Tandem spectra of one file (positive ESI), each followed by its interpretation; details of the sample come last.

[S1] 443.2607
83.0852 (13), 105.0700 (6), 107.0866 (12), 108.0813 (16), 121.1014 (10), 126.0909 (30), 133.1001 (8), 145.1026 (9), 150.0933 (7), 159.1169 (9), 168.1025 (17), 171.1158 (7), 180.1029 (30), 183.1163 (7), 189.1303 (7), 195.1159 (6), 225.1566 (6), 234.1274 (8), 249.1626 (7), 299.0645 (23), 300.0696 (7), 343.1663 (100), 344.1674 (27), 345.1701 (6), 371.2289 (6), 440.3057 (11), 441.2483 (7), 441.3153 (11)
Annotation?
Low-mass fragments fit 159.1169 C12H15+, 121.1014 C9H13+, 108.0813 C7H10N+, 105.0700 C8H9+, 83.0852 C6H11+. RT 279 s.

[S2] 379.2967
109.1012 (12, C8H13+), 129.0699 (9, C10H9+), 133.0659 (9, C9H9O+), 135.0804 (16, C9H11O+), 143.0881 (9), 147.0803 (25, C10H11O+), 151.0763 (24, C9H11O2+), 157.1028 (14), 161.0961 (14, C11H13O+), 163.0753 (35, C10H11O2+), 175.0767 (34, C11H11O2+), 175.1125 (22, C12H15O+), 185.0971 (15, C13H13O+), 189.0914 (16, C12H13O2+), 194.1184 (11, C11H16NO2+), 203.1077 (14, C13H15O2+), 217.1239 (11), 227.1802 (18), 245.1909 (33, C17H25O+), 255.1735 (21), 273.1848 (30), 274.1883 (11), 290.2120 (18, C18H28NO2+ (loss of C4H11NO)), 344.2583 (100, C22H34NO2+ (loss of H2O + NH3)), 345.2635 (22), 361.2848 (77, C22H37N2O2+ (loss of H2O)), 362.2895 (13), 379.2976 (13, precursor)
Identity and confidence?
Ion formula probably C22H39N2O3+. (p = 0.54). RT 280 s.

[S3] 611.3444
108.0814 (7, C7H10N+), 126.0915 (6, C7H12NO+), 148.0743 (3), 150.0920 (34, C9H12NO+), 151.0943 (4), 166.0863 (9, C9H12NO2+), 168.1024 (100, C9H14NO2+), 169.1058 (11), 180.1030 (13, C10H14NO2+), 194.0816 (4, C10H12NO3+), 233.1658 (4), 273.1618 (2), 275.1761 (44, C16H23N2O2+), 276.1789 (10), 289.1576 (2), 291.1684 (2), 293.1862 (68, C16H25N2O3+), 294.1899 (16), 301.1556 (4, C17H21N2O3+), 302.1603 (3), 303.1710 (5, C17H23N2O3+), 305.1508 (2), 563.3241 (4), 593.3311 (2), 594.3353 (2), 608.4153 (2), 609.3254 (3), 611.3412 (4, precursor)
What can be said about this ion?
Ion C33H47N4O7+, likely [M+H]+ of C33H46N4O7; structure open. Class: Tetrapyrroles and derivatives. (p = 0.84). RT 282 s.

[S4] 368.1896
79.0543 (8, C6H7+), 91.0548 (15, C7H7+), 93.0706 (13, C7H9+), 95.0851 (8, C7H11+), 101.0425 (7, C5H9S+), 105.0704 (17, C8H9+), 107.0857 (9, C8H11+), 116.0711 (10, C5H10NO2+), 119.0847 (8), 131.0155 (9, C5H7O2S+), 131.0857 (7, C10H11+), 132.0123 (100, C4H6NO2S+), 133.1004 (15), 135.1172 (10, C10H15+), 145.1014 (20, C11H13+), 146.0264 (16, C5H8NO2S+), 147.1148 (7), 159.1170 (9, C12H15+), 160.0423 (9, C6H10NO2S+), 161.1325 (10, C12H17+), 192.0323 (14, C6H10NO4S+), 262.1660 (25), 308.1654 (51), 309.1746 (12), 322.1854 (21, C18H28NO2S+ (loss of CH2O2)), 323.1864 (9), 324.1863 (7), 368.1907 (15, precursor)
What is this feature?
Ion C19H30NO4S+, likely [M+H]+ of C19H29NO4S; structure open. (p = 0.87). RT 283 s.

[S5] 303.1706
117.0698 (6, C9H9+), 121.1005 (6, C9H13+), 135.0821 (5), 136.1094 (6), 138.0919 (5, C8H12NO+), 145.0978 (5, C6H13N2O2+), 154.0633 (5), 162.0914 (5, C10H12NO+), 166.0853 (8), 180.1016 (12, C10H14NO2+), 200.1062 (5), 214.1085 (5), 215.1206 (9), 215.1586 (6), 226.1262 (9), 227.1224 (6), 228.1236 (10), 229.1345 (8, C14H17N2O+ (loss of C3H6O2)), 230.1393 (21), 231.1438 (7), 243.1493 (100, C15H19N2O+ (loss of C2H4O2)), 244.1545 (13), 260.1312 (5), 274.1327 (10), 274.2161 (6), 286.1571 (5), 288.1488 (5), 303.1682 (14, precursor)
Which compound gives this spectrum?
Ion C17H23N2O3+, likely [M+H]+ of C17H22N2O3; structure open. A better scan would help confirm this. (p = 0.77). RT 284 s.
Candidates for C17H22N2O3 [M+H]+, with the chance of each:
- CCC1=C(C)C(=O)NC1=Cc1[nH]c(C)c(CCC(=O)O)c1C 0.13
- C=CC1=C(C)C(Cc2[nH]cc(CCC(=O)OC)c2C)NC1=O 0.04
- CCC1=C(C)C(=O)NC1=Cc1[nH]c(C)c(CC(=O)OC)c1C 0.03
- CC=C1C(=Cc2[nH]cc(CCC(=O)OC)c2C)NC(=O)C1C 0.03
- something else 0.77

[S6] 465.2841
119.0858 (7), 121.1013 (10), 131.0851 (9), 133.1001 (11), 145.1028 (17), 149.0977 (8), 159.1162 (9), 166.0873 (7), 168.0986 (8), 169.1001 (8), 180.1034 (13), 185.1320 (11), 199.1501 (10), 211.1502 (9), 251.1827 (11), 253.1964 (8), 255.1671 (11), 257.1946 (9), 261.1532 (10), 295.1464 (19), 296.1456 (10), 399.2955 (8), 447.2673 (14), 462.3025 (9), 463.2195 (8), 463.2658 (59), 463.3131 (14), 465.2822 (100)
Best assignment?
Low-mass fragments fit 166.0873 C9H12NO2+, 131.0851 C10H11+, 121.1013 C9H13+, 119.0858 C9H11+. RT 287 s.

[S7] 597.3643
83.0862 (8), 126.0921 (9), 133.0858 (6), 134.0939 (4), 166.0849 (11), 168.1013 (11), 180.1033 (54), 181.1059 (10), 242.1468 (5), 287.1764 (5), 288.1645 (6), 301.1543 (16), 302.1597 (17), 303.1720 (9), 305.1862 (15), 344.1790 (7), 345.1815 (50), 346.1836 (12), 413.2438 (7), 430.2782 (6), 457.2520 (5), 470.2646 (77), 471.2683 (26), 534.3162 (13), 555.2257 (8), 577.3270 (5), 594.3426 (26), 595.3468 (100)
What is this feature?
Ion formula C33H49N4O6+; adduct and structure open. RT 287 s.

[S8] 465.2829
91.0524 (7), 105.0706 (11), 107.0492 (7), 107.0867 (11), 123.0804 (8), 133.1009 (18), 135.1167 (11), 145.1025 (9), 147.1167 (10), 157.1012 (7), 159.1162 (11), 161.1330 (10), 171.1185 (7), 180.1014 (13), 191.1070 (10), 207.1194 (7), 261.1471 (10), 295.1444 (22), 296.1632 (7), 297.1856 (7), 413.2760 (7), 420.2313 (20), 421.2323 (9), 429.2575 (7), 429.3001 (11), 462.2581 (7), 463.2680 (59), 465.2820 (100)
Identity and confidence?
Ion formula probably C24H42NaO7+. RT 296 s.

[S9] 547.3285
126.0927 (1), 243.1502 (1), 255.1494 (36, C16H19N2O+), 256.1530 (6), 257.1619 (1), 271.1429 (2), 362.2224 (3), 404.2350 (1), 422.2440 (100, C25H32N3O3+), 423.2477 (31), 424.2509 (4), 545.3418 (4), 547.3273 (25, precursor)
Identity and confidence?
Ion C32H43N4O4+, likely [M+H]+ of C32H42N4O4; structure open. (p = 0.80). RT 299 s.

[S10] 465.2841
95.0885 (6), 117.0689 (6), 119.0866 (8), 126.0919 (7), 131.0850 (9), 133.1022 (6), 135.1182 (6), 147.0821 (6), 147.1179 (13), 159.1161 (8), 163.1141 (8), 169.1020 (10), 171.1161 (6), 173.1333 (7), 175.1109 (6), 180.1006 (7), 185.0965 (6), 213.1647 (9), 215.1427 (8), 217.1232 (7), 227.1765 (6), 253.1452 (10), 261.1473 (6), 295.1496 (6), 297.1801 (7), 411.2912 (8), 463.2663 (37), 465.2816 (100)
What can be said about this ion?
Low-mass fragments fit 173.1333 C13H17+, 169.1020 C13H13+, 133.1022 C10H13+, 131.0850 C10H11+, 126.0919 C7H12NO+. RT 300 s.

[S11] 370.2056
79.0548 (9, C6H7+), 86.0057 (19, C3H4NS+), 91.0533 (7), 93.0688 (9), 95.0849 (8, C7H11+), 105.0703 (10, C8H9+), 107.0857 (14, C8H11+), 114.0565 (6), 116.0706 (11, C5H10NO2+), 119.0859 (15, C9H11+), 121.1016 (9, C9H13+), 131.0184 (7), 132.0119 (100, C4H6NO2S+), 146.0283 (10), 160.0422 (6, C6H10NO2S+), 161.1361 (11, C9H21S+), 163.1527 (7), 171.1187 (6), 189.1627 (8), 192.0321 (7, C6H10NO4S+), 264.1768 (40), 303.1235 (14), 310.1842 (70, C17H28NO2S+ (loss of C2H4O2)), 311.1879 (8), 324.2008 (39, C18H30NO2S+ (loss of CH2O2)), 325.2024 (13), 355.2624 (10), 370.2047 (25, precursor)
What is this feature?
Ion C19H32NO4S+, likely [M+H]+ of C19H31NO4S; structure open. (p = 0.84). RT 301 s.

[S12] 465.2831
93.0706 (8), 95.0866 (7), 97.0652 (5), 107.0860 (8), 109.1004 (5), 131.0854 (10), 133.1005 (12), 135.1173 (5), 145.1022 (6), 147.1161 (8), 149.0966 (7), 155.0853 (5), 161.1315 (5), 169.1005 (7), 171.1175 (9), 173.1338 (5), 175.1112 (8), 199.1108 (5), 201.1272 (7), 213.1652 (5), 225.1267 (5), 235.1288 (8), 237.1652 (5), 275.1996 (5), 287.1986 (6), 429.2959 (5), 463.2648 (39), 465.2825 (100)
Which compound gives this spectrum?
Low-mass fragments fit 171.1175 C13H15+, 155.0853 C12H11+, 149.0966 C10H13O+, 145.1022 C11H13+, 135.1173 C10H15+, 131.0854 C10H11+, 107.0860 C8H11+, 97.0652 C6H9O+, 93.0706 C7H9+. RT 303 s.

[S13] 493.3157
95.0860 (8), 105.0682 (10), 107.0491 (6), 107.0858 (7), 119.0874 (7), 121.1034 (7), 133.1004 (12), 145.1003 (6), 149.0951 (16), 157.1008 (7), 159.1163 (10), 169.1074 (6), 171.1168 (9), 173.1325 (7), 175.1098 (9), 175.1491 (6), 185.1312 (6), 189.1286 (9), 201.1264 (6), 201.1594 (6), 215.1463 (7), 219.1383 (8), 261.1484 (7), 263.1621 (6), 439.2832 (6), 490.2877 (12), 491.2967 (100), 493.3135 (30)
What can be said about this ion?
Ion formula probably C28H45O7+. RT 307 s.

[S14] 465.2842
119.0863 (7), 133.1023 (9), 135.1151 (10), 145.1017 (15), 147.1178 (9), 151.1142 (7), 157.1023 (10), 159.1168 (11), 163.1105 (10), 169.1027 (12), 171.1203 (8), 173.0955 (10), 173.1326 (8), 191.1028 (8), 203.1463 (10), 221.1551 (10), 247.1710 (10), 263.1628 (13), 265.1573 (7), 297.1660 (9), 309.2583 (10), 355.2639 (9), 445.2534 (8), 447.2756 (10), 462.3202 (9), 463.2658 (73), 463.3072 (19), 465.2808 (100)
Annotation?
Neutral losses: H2O to 447.2756. Low-mass fragments fit 173.1326 C13H17+, 159.1168 C12H15+, 147.1178 C11H15+, 145.1017 C11H13+, 119.0863 C9H11+. RT 308 s.

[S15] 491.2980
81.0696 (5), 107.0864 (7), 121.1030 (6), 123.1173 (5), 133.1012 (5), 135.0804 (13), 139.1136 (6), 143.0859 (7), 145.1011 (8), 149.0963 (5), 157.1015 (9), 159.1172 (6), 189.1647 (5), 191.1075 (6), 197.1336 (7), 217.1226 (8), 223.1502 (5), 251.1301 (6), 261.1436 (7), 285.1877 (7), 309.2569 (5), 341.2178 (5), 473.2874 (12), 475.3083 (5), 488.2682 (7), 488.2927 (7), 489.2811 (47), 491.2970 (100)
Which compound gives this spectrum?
Ion formula probably C26H44NaO7+. RT 310 s.

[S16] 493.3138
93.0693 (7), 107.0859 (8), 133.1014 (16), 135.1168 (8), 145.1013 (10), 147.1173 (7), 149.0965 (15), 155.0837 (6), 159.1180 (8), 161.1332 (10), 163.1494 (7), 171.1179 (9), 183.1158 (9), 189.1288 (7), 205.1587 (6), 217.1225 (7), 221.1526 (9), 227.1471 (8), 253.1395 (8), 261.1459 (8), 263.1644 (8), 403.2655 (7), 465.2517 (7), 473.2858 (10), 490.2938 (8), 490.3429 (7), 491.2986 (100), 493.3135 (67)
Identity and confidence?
Low-mass fragments fit 171.1179 C13H15+, 161.1332 C12H17+, 149.0965 C10H13O+, 147.1173 C11H15+, 145.1013 C11H13+, 135.1168 C10H15+, 133.1014 C10H13+, 107.0859 C8H11+, 93.0693 C7H9+. RT 319 s.

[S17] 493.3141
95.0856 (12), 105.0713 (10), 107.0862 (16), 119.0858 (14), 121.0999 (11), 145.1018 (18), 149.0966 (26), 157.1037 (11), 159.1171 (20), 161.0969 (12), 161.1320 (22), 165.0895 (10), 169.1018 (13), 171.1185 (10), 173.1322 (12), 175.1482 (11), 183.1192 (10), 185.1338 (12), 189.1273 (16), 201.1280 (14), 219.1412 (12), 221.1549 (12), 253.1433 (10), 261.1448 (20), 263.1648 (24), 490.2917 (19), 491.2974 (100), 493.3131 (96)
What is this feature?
Low-mass fragments fit 173.1322 C13H17+, 169.1018 C13H13+, 159.1171 C12H15+, 149.0966 C10H13O+, 145.1018 C11H13+, 119.0858 C9H11+, 107.0862 C8H11+, 95.0856 C7H11+. RT 324 s.

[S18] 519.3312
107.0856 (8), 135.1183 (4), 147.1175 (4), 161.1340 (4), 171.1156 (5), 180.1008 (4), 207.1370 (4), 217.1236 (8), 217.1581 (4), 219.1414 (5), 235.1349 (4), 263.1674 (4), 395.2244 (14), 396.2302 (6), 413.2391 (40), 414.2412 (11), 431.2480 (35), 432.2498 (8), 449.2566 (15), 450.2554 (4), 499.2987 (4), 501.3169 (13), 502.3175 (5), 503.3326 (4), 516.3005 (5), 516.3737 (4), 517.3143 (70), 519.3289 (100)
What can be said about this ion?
Ion formula probably C28H48NaO7+. A better scan would help confirm this. RT 324 s.

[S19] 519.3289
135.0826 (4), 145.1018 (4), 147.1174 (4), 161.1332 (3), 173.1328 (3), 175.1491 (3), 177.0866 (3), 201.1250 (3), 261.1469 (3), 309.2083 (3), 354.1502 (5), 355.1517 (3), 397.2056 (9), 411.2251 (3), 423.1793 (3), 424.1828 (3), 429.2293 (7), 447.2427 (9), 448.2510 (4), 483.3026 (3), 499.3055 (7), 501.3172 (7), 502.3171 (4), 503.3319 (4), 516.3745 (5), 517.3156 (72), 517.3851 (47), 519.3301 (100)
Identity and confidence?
Ion formula probably C28H48NaO7+. RT 339 s.

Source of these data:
Organism or sample type: Homo sapiens
Acquired on: maXis
Preparation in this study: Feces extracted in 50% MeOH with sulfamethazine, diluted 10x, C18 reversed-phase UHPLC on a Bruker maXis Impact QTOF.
Extract: 50% methanol
Treatment: no buffer
Method: C18 RP-UHPLC, Bruker maXis Impact
Material: feces
Clinical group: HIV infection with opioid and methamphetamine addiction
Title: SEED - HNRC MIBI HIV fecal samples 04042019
Keywords: CMI, SEED, HIV, fecal, Human
MassIVE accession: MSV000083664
